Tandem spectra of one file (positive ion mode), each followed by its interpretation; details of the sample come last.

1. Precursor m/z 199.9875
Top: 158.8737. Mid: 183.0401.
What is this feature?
Reads as inorganic or metal-containing ion. This scan alone may not settle the call. (p = 0.78). Elutes at 32.3 min. Collision energy 35.

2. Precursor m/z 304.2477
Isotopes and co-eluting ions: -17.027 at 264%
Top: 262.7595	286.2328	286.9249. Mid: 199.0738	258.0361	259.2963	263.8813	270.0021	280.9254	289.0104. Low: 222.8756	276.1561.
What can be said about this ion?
Tentative composition C16H34NO4+. This ion alone may not settle the call. Much of the strong signal is not assigned to this ion. Elutes at 32.5 min. Collision energy 35.

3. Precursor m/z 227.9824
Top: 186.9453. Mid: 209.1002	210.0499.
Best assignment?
Reads as inorganic or metal-containing ion. This scan alone may not settle the call. (p = 0.78). Elutes at 33.7 min. Collision energy 35.

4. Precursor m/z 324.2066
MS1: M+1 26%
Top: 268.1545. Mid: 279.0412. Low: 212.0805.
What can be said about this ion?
Tentative composition C20H26N3O+. This scan alone may not settle the call. Elutes at 33.5 min. Collision energy 35.

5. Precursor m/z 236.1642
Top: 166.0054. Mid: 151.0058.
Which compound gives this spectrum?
Tentative composition C14H22NO2+. This scan alone may not settle the call. Much of the strong signal is not assigned to this ion. Elutes at 32.3 min. Collision energy 35.

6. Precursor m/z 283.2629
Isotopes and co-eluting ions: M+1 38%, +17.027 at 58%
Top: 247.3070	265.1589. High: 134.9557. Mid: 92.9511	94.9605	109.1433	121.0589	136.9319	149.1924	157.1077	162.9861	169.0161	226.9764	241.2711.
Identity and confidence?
Tentative composition C18H35O2+. Much of the strong signal is not assigned to this ion. Elutes at 32.5 min. Collision energy 35.

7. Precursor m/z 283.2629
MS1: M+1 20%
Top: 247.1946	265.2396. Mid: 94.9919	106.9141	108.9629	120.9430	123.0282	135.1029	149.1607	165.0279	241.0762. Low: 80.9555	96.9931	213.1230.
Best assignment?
Tentative composition C18H35O2+. Much of the strong signal is not assigned to this ion. Elutes at 32.8 min. Collision energy 35.

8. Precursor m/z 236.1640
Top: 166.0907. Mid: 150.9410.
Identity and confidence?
Tentative composition C14H22NO2+. Much of the strong signal is not assigned to this ion. The spectrum may be mixed. Elutes at 33.9 min. Collision energy 35.

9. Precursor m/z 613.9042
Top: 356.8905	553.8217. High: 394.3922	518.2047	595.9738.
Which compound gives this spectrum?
Reads as inorganic or metal-containing ion. (p = 0.65) The spectrum may be mixed. Elutes at 33.3 min. Collision energy 35.

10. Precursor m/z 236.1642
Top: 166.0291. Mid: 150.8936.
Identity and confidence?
Tentative composition C14H22NO2+. This scan alone may not settle the call. Much of the strong signal is not assigned to this ion. Elutes at 34.0 min. Collision energy 35.

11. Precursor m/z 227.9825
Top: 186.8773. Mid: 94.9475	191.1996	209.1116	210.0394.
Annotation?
Reads as inorganic or metal-containing ion. This scan alone may not settle the call. (p = 0.78) The spectrum may be mixed. Elutes at 33.6 min. Collision energy 35.

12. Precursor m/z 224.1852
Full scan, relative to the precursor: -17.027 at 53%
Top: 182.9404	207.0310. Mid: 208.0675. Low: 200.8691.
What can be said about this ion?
Reads as siloxane background ion. (p = 0.95). Elutes at 34.2 min. Collision energy 35.

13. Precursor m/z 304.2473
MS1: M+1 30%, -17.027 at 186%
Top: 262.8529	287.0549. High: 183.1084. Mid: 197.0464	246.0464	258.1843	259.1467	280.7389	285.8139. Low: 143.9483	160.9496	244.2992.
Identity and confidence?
Tentative composition C16H34NO4+. This ion alone may not settle the call. Much of the strong signal is not assigned to this ion. Elutes at 32.5 min. Collision energy 35.

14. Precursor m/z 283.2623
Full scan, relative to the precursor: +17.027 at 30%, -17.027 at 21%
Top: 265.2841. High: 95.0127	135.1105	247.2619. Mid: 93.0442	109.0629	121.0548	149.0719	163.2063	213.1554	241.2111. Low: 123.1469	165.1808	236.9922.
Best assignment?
Formula: undetermined. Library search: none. Elutes at 32.5 min. Collision energy 35.

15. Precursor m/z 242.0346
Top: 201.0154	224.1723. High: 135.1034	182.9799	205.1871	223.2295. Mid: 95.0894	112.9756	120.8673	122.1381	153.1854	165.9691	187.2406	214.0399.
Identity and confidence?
Losses from the precursor: CO to 214.0399. Formula: undetermined. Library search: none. Elutes at 32.8 min. Collision energy 35.

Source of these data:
MS platform: LTQ-FT (Thermo Fisher Scientific)
Sample metadata: blank injection
Study: LC-MS analysis of parsley
